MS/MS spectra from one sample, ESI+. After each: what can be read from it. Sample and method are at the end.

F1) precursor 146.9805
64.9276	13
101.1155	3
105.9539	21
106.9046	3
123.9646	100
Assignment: Likely inorganic or metal-containing ion. Estimated probability 0.80. Elutes at 277 s.

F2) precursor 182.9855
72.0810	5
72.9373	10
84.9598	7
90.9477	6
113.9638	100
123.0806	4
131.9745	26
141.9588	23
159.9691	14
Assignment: Likely inorganic or metal-containing ion. Estimated probability 0.80. Elutes at 234 s.

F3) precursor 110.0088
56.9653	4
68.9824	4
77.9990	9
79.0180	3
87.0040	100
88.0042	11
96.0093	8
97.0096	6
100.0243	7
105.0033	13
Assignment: Probably not a sample metabolite as such: magnesium adduct ion, MgC3H4NO2+. Estimated probability 0.94. Elutes at 260 s.

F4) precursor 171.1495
72.0446	18	C3H6NO+
88.9526	25
89.0710	26	C3H9N2O+
100.1121	100	C6H14N+
111.0806	10	C7H11O+
125.0963	12	C8H13O+
130.9668	11
148.9772	16
150.0143	14
171.1493	37	precursor
Assignment: Ion C9H19N2O+, likely [M+H]+ of C9H18N2O; structure open. Estimated probability 0.85. Elutes at 248 s.

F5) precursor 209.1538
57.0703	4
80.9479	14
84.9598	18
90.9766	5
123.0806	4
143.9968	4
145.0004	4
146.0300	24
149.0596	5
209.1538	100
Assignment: Ion formula probably C13H21O2+. A better scan would help confirm this. Elutes at 278 s.

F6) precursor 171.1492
72.0447	20	C3H6NO+
83.0856	11	C6H11+
88.9527	21
89.0710	33	C3H9N2O+
100.1121	100	C6H14N+
111.0806	15	C7H11O+
130.9667	11
148.9771	13
150.0143	17
171.1493	30	precursor
Assignment: Ion C9H19N2O+, likely [M+H]+ of C9H18N2O; structure open. Estimated probability 0.84. Elutes at 273 s.

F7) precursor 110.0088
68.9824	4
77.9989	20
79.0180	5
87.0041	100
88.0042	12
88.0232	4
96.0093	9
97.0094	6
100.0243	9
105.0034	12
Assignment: Probably not a sample metabolite as such: magnesium adduct ion, MgC3H4NO2+. Estimated probability 0.94. Elutes at 249 s.

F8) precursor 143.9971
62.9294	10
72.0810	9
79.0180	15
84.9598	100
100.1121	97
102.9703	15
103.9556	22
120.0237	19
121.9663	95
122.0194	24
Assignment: Small ions: 79.0180 C5H3O+. Elutes at 231 s.

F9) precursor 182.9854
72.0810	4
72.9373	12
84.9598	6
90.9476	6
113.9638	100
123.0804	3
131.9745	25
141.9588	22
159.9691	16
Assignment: Likely inorganic or metal-containing ion. Estimated probability 0.80. Elutes at 257 s.

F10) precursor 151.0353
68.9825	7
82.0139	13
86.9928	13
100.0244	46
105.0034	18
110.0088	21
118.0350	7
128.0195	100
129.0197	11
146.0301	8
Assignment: Probably not a sample metabolite as such: magnesium adduct ion, MgC5H7N2O2+. Estimated probability 0.79. Elutes at 278 s.

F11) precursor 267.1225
69.0338	7	C4H5O+
69.0701	7	C5H9+
81.0700	7	C6H9+
90.9768	8
119.0494	100	C8H7O+
120.0525	8
121.0651	11	C8H9O+
123.0807	8	C8H11O+
250.1776	7
267.1206	7	precursor
Assignment: Ion C14H19O5+, likely [M+H]+ of C14H18O5; structure open. Likely class: Benzene and substituted derivatives. Estimated probability 0.88. Elutes at 257 s.

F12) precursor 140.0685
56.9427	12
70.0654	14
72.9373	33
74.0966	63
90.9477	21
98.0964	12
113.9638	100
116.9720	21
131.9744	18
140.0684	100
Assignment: Small ions: 70.0654 C4H8N+. Elutes at 286 s.

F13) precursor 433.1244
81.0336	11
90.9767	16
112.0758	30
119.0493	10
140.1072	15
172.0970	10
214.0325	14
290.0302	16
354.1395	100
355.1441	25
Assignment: Small ions: 172.0970 C8H14NO3+, 140.1072 C8H14NO+, 112.0758 C6H10NO+, 81.0336 C5H5O+. Tentative formulas, best first: C21H25N2O4S2+ 0.29. Elutes at 241 s.

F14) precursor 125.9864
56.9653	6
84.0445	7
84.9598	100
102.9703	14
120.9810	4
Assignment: Probably not a sample metabolite as such: calcium adduct ion, CaC3H4NO2+. Estimated probability 0.65. Elutes at 252 s.

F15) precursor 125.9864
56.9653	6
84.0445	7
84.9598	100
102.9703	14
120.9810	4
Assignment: Probably not a sample metabolite as such: calcium adduct ion, CaC3H4NO2+. Estimated probability 0.65. Elutes at 269 s.

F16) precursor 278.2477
67.0546	33	C5H7+
80.9480	100
81.0700	55	C6H9+
95.0855	51	C7H11+
109.1012	34	C8H13+
121.1013	28	C9H13+
135.1171	28	C10H15+
149.0234	26
243.2106	35	C18H27+
261.2212	43	C18H29O+
Assignment: The ion is C18H32NO+. Estimated probability 0.96. Elutes at 286 s.

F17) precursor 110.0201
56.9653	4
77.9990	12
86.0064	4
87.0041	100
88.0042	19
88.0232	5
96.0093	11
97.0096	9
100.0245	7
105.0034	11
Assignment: Probably not a sample metabolite as such: magnesium adduct ion, MgC2H4N3O+. Estimated probability 0.91. Elutes at 287 s.

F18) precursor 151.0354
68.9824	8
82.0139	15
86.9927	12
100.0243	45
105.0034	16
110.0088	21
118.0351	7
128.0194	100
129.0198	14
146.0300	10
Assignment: Probably not a sample metabolite as such: magnesium adduct ion, MgC5H7N2O2+. Estimated probability 0.79. Elutes at 236 s.

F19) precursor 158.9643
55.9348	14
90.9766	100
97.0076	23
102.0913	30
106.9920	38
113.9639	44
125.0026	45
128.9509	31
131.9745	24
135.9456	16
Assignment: Likely inorganic or metal-containing ion. A better scan would help confirm this. Estimated probability 0.78. Elutes at 260 s.

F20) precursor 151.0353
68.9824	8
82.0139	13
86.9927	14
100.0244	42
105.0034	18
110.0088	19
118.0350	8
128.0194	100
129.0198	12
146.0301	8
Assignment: Probably not a sample metabolite as such: magnesium adduct ion, MgC5H7N2O2+. Estimated probability 0.79. Elutes at 257 s.

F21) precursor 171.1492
72.0446	11	C3H6NO+
88.9525	17
89.0709	22	C3H9N2O+
100.1120	100	C6H14N+
111.0805	16	C7H11O+
125.0963	10	C8H13O+
130.9666	13
148.9771	14
150.0142	11
171.1491	29	precursor
Assignment: Ion C9H19N2O+, likely [M+H]+ of C9H18N2O; structure open. Estimated probability 0.84. Elutes at 237 s.

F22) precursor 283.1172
80.9482	20
90.9770	7
93.0700	6	C7H9+
95.0856	7	C7H11+
107.0858	7	C8H11+
119.0493	100	C8H7O+
120.0529	13
129.0550	8	C6H9O3+
137.0603	7	C8H9O2+
283.1161	8	precursor
Assignment: Ion C14H19O6+, likely [M+H]+ of C14H18O6; structure open. Estimated probability 0.77. Elutes at 243 s.

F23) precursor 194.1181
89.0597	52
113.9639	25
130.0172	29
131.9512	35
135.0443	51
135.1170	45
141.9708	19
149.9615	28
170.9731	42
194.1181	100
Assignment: The ion is C11H16NO2+. A better scan would help confirm this. Elutes at 259 s.

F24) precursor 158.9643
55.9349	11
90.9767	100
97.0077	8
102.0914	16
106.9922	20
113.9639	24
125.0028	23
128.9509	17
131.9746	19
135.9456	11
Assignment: Likely inorganic or metal-containing ion. A better scan would help confirm this. Estimated probability 0.78. Elutes at 282 s.

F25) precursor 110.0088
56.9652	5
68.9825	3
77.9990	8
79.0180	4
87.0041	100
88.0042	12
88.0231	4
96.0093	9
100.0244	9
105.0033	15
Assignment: Probably not a sample metabolite as such: magnesium adduct ion, MgC3H4NO2+. Estimated probability 0.94. Elutes at 237 s.

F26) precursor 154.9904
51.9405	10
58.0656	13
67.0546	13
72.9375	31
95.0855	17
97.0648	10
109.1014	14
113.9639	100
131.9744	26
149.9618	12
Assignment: Probably not a sample metabolite as such: iron adduct ion, FeC4H7N2O+. Estimated probability 0.96. Elutes at 264 s.

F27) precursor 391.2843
57.0703	16	C4H9+
71.0858	17	C5H11+
89.0597	13
145.1013	19	C11H13+
149.0234	100	C8H5O3+
150.0267	10
309.2576	37	C23H33+
337.2523	9	C24H33O+
355.2630	21	C24H35O2+
376.2593	81
Assignment: Likely 12-Ketolithocholic acid, CC(CCC(=O)O)C1CCC2C3CCC4CC(O)CCC4(C)C3CC(=O)C12C or a close isomer (C24H38O4, [M+H]+). Estimated probability 0.86. Elutes at 284 s.
Ranked candidates for C24H38O4 [M+H]+: 0.43 12-Ketolithocholic acid, CC(CCC(=O)O)C1CCC2C3CCC4CC(O)CCC4(C)C3CC(=O)C12C | 0.14 7beta-Hydroxy-12-oxo-5beta-cholan-24-oic Acid, CC(CCC(=O)O)C1CCC2C3C(O)CC4CCCCC4(C)C3CC(=O)C12C | 0.43 not listed

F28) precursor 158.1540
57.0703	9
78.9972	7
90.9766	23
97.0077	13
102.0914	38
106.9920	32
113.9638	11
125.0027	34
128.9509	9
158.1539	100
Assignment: The ion is C9H20NO+. Elutes at 244 s.

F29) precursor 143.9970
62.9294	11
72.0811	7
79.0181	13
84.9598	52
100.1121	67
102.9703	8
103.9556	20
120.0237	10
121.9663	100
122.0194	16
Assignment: Small ions: 79.0181 C5H3O+. Elutes at 257 s.

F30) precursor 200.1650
67.0546	44	C5H7+
95.0855	16	C7H11+
109.1013	100	C8H13+
119.0857	14	C9H11+
128.9509	23
131.9745	20
137.0964	17	C9H13O+
155.1068	31	C9H15O2+
173.1175	47
200.1649	31	precursor
Assignment: Ion formula probably C11H22NO2+. This spectrum alone may not be enough to confirm it. Estimated probability 0.73. Elutes at 227 s.

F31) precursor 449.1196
84.0811	11	C5H10N+
91.8877	6
98.0965	6	C6H12N+
112.0758	100	C6H10NO+
140.1073	20	C8H14NO+
306.0251	75	C14H12NO3S2+
307.0282	5
309.0133	5
322.0209	17	C14H12NO4S2+
449.1200	23	precursor
Assignment: Ion formula probably C21H25N2O5S2+. Estimated probability 0.71. Elutes at 222 s.
Ranked candidates for C21H24N2O5S2 [M+H]+: 0.26 CN1C(=O)CCCC1CCN1c2ccccc2S(=O)(=O)c2ccc(S(C)(=O)=O)cc21 | 0.74 not listed

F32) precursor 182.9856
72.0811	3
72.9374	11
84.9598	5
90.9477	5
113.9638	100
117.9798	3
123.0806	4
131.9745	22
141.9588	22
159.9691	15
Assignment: Likely inorganic or metal-containing ion. Estimated probability 0.80. Elutes at 282 s.

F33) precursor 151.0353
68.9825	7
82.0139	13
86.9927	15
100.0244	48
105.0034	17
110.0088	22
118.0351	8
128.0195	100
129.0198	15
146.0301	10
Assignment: Probably not a sample metabolite as such: magnesium adduct ion, MgC5H7N2O2+. Estimated probability 0.79. Elutes at 268 s.

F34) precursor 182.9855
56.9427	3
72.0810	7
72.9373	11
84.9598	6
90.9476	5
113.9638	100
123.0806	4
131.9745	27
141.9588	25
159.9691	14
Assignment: Likely inorganic or metal-containing ion. Estimated probability 0.80. Elutes at 223 s.

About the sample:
Organism: Homo sapiens
Acquired on: Q Exactive
Study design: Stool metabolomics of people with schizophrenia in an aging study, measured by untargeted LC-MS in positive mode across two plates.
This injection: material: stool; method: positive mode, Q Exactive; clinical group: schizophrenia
Title: Schizophrenia and aging study
Repository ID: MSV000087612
